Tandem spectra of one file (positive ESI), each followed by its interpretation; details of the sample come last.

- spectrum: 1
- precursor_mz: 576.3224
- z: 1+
83.0492:6 C5H7O+,
87.0441:7 C4H7O2+,
89.0597:100 C4H9O2+,
127.0388:2,
131.0702:2,
133.0858:66,
177.1120:17 C8H17O4+,
221.1384:3,
415.2534:12 C18H39O10+,
447.3464:3
Annotation: Ion C24H50NO14+, likely [M+NH4]+ of C24H46O14; structure open. A better scan would help confirm this. Estimated probability 0.78. Observed at 2.9 min.
Possible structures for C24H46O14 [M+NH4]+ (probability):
  0.20 COC(=O)CCOCCOCCOCCOCCOCCOCCOCCOCCOCCOCC(=O)O
  0.10 O=CCOCCOCCOCCOCCOCCOCCOCCOCCOCCOCCOCC(=O)O
  0.10 CC(=O)OCCOCCOCCOCCOCCOCCOCCOCCOCCOCCOCC(=O)O
  0.03 COC(=O)COCCOCCOCCOCCOCCOCCOCCOCCOCCOCC(=O)OC
  0.57 something else

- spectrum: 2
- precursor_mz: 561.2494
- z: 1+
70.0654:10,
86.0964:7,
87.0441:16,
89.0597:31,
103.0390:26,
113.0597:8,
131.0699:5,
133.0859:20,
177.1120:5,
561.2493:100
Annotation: Ranked ion formulas (unconfirmed): C21H41N2O15+, score 0.79. Assuming C21H41N2O15+: main product ions: 177.1120 C8H17O4+, 131.0699 C6H11O3+, 113.0597 C6H9O2+, 103.0390 C4H7O3+, 89.0597 C4H9O2+, 87.0441 C4H7O2+, 86.0964 C5H12N+, 70.0654 C4H8N+. Observed at 2.9 min.

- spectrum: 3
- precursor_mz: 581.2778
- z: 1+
87.0440:7 C4H7O2+,
89.0597:9 C4H9O2+,
103.0389:4,
133.0859:4,
463.2513:29 C20H40NaO10+,
477.2668:100 C21H42NaO10+,
478.2705:10,
491.2823:13 C22H44NaO10+,
519.2772:48 C23H44NaO11+,
520.2806:6
Annotation: Ion C24H46NaO14+, likely [M+Na]+ of C24H46O14; structure open. This ion alone may not settle the call. Estimated probability 0.72. Observed at 2.9 min.

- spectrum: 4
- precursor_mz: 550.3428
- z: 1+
59.0495:9 C3H7O+,
87.0441:90 C4H7O2+,
89.0596:100 C4H9O2+,
103.0389:4,
103.0753:9 C5H11O2+,
131.0702:23 C6H11O3+,
133.0858:61,
175.0964:15 C8H15O4+,
177.1120:16 C8H17O4+,
219.1228:4 C10H19O5+
Annotation: Ion C23H52NO13+, likely [M+NH4]+ of C23H48O13; structure open. Estimated probability 0.88. Observed at 2.9 min.

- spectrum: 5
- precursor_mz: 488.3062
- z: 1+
70.0654:38,
72.0810:18,
73.0286:50 C3H5O2+,
86.0965:44,
87.0441:31 C4H7O2+,
89.0597:100 C4H9O2+,
117.0546:31 C5H9O3+,
133.0859:64,
293.1429:25,
428.8525:25
Annotation: Ion formula probably C21H46NO11+. Estimated probability 0.77. Observed at 2.9 min.

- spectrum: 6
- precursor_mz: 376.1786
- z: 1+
88.0393:57 C3H6NO2+,
93.0699:46 C7H9+,
105.0698:35 C8H9+,
131.0855:38 C10H11+,
133.1011:77,
135.1167:45 C10H15+,
155.0702:38 C8H11O3+,
159.1168:100 C12H15+,
219.1382:39 C14H19O2+,
376.1790:51 precursor
Annotation: Ion formula probably C17H30NO6S+. Estimated probability 0.78. Observed at 2.9 min.

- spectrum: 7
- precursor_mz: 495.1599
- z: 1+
138.0550:17 C7H8NO2+,
164.0706:20 C9H10NO2+,
241.0970:42 C14H13N2O2+,
255.1126:42 C15H15N2O2+,
256.0965:100 C15H14NO3+,
283.1072:88 C16H15N2O3+,
284.0902:63 C13H16O7+•,
301.1174:16 C16H17N2O4+,
459.1394:13 C22H23N2O9+,
460.1238:24 C22H22NO10+
Annotation: Ion formula probably C22H27N2O11+. Estimated probability 0.54. Observed at 2.9 min.

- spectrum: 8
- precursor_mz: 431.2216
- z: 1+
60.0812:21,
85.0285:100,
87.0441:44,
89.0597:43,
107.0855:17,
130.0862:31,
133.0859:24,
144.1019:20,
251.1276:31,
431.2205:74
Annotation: Ranked ion formulas (unconfirmed): C20H35N2O6S+, score 0.12. Small ions: 144.1019 C7H14NO2+, 130.0862 C6H12NO2+, 107.0855 C8H11+, 89.0597 C4H9O2+, 87.0441 C4H7O2+, 85.0285 C4H5O2+, 60.0812 C3H10N+. Commonly read as 89.0597 (polyethylene glycol unit), 85.0285 (the acylcarnitine marker), though other structures fit. Observed at 2.9 min.

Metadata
Organism or sample type: Homo sapiens
MS platform: Q Exactive
Study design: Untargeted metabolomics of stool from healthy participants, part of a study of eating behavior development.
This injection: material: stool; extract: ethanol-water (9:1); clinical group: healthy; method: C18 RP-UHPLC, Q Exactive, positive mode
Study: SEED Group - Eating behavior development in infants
Tags: Metabolomics
MassIVE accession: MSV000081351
